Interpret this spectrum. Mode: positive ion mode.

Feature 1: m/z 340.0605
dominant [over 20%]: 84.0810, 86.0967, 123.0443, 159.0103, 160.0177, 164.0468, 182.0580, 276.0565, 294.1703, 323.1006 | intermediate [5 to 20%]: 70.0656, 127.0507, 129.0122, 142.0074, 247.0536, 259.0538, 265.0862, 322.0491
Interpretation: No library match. Tentative formulas, best first: C13H14N3O6S+ 0.44. Mass differences fit H2O to 322.0491. Low-mass fragments fit 127.0507 C5H7N2O2+, 123.0443 C7H7O2+, 86.0967 C5H12N+, 84.0810 C5H10N+, 70.0656 C4H8N+. It comes off at 173 s.

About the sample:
Species: Homo sapiens
Acquired on: Q Exactive
Preparation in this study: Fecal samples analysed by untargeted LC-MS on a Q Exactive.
Sample metadata: material: feces; clinical group: inflammatory bowel disease
Dataset: IBD Stool Samples Metabolomics
MassIVE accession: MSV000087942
